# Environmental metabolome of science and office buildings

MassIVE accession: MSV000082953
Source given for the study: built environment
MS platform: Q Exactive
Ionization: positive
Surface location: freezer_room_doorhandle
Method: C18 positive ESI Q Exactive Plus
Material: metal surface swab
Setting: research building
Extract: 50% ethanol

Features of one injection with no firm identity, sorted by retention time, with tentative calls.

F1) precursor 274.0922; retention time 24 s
274.0923;0.12 "C11H16NO7+ precursor"
256.1274;0.33
256.0802;0.21
238.0705;0.46 "C11H12NO5+"
229.1185;0.51
226.0704;0.21 "C10H12NO5+"
217.1049;0.08
215.0667;0.14
192.0656;0.17 "C10H10NO3+"
186.1120;0.08 "C9H16NO3+"
177.9919;0.07
175.1183;0.19
174.1124;0.36 "C8H16NO3+"
169.0857;1.00 "C9H13O3+"
158.0924;0.07
151.9760;0.12
151.0752;0.33 "C9H11O2+"
142.0497;0.14 "C6H8NO3+"
130.0498;0.83 "C5H8NO3+"
127.0391;0.07 "C6H7O3+"
116.0705;0.17 "C5H10NO2+"
114.0549;0.17 "C5H8NO2+"
113.0707;0.18
111.9681;0.14
109.0282;0.07 "C6H5O2+"
107.0853;0.12 "C8H11+"
99.0441;0.32 "C5H7O2+"
98.0600;0.12 "C5H8NO+"
97.0646;0.15 "C6H9O+"
97.0284;0.44 "C5H5O2+"
87.0441;0.15 "C4H7O2+"
84.0807;0.13 "C5H10N+"
84.0443;0.32 "C4H6NO+"
71.0855;0.16 "C5H11+"
70.0652;0.31 "C4H8N+"
57.0701;0.16 "C4H9+"
Result: Tentative composition C11H16NO7+.

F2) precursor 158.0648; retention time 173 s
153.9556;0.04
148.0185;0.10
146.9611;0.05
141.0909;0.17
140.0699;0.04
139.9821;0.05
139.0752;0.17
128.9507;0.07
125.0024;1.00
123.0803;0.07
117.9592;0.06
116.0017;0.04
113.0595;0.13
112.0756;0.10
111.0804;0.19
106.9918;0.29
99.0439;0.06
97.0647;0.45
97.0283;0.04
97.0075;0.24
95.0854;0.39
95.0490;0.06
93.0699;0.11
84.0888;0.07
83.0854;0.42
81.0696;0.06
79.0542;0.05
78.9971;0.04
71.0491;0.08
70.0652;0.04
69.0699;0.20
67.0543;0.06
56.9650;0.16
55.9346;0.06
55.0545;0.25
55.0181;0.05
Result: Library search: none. Formula: undetermined. By mass alone: 112.0756 C6H10NO+, 111.0804 C7H11O+, 97.0647 C6H9O+, 95.0854 C7H11+, 95.0490 C6H7O+, 93.0699 C7H9+, 83.0854 C6H11+, 81.0696 C6H9+, 71.0491 C4H7O+, 69.0699 C5H9+, 67.0543 C5H7+, 55.0545 C4H7+.

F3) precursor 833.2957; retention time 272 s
833.2985;1.00 "C42H50NaO16+ precursor"
637.2244;0.03
635.2101;0.04
454.1549;0.03
453.1509;0.15 "C23H26NaO8+"
440.1435;0.05
439.1363;0.05 "C22H24NaO8+"
430.1562;0.03
429.1524;0.04
422.1295;0.03
421.1250;0.05 "C22H22NaO7+"
416.1421;0.02
415.1364;0.03
207.0654;0.03
206.0502;0.05
205.0469;0.28 "C9H10NaO4+"
191.0704;0.03
181.0493;0.04 "C9H9O4+"
176.0400;0.04
175.0364;0.93 "C8H8NaO3+"
167.0702;0.05 "C9H11O3+"
137.0598;0.03
133.0647;0.02
131.0856;0.03
107.0490;0.03
105.0698;0.04 "C8H9+"
97.0647;0.02
95.0854;0.02
95.0491;0.04 "C6H7O+"
93.0698;0.03
91.0543;0.03
89.0596;0.04 "C4H9O2+"
83.0489;0.04 "C5H7O+"
81.0698;0.04
81.0334;0.11 "C5H5O+"
79.0543;0.05 "C6H7+"
Result: Tentative composition C42H50NaO16+. This scan alone may not settle the call.
Possible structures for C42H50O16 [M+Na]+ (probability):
- 0.14 COc1cc(C(O)C(CO)Oc2c(OC)cc(C3OCC4C(c5cc(OC)c(OC(CO)C(O)c6ccc(O)c(OC)c6)c(OC)c5)OCC34)cc2OC)ccc1O
- 0.03 COc1cc(C(O)C(CO)Oc2ccc(C(O)C(CO)Oc3c(OC)cc(C4OCC5C(c6cc(OC)c(O)c(OC)c6)OCC45)cc3OC)cc2OC)ccc1O
- 0.03 COc1cc(C(O)C(CO)Oc2c(OC)cc(C(O)C(CO)Oc3c(OC)cc(C4Oc5c(OC)cc(C=CCO)cc5C4CO)cc3OC)cc2OC)ccc1O
- 0.03 COc1cc(C(O)C(CO)Oc2c(OC)cc(C3OCC4C(c5cc(OC)c(OC(CO)C(O)c6cccc(O)c6OC)c(OC)c5)OCC34)cc2OC)ccc1O
- 0.77 none of these
